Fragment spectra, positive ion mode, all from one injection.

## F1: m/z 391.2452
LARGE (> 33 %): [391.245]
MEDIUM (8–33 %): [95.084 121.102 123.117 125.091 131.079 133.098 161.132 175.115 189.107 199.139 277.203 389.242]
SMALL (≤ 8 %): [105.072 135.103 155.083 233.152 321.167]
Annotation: Ion formula probably C21H36NaO5+. This scan alone may not settle the call. Eluted at 5.5 min.

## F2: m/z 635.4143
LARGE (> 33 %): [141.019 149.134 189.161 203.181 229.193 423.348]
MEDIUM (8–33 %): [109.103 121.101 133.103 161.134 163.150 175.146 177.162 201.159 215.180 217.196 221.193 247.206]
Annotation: Composition C36H59O9+; not identified further. Eluted at 5.3 min.

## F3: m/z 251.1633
LARGE (> 33 %): [195.102 [C11H15O3+ (C4H8 lost)]]
MEDIUM (8–33 %): [139.038 [C7H7O3+] 177.090 [C11H13O2+ (C4H10O lost)] 196.103 233.155]
SMALL (≤ 8 %): [121.033 234.155]
Annotation: [M+H]+ of C15H22O3; best candidate, uncertain: 3,5-Di-Tert-Butyl-4-Hydroxybenzoic Acid, CC(C)(C)c1cc(C(=O)O)cc(C(C)(C)C)c1O. Likely class: Benzene and substituted derivatives. This scan alone may not settle the call. Eluted at 5.5 min.
Chance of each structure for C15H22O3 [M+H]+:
- 3,5-Di-Tert-Butyl-4-Hydroxybenzoic Acid, CC(C)(C)c1cc(C(=O)O)cc(C(C)(C)C)c1O (0.67)
- none of these (0.33)

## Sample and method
Source given for the study: animalia
Acquired on: maXis
Preparation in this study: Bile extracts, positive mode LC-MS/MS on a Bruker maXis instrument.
Method: positive mode LC-MS/MS, maXis
Material: bile
Data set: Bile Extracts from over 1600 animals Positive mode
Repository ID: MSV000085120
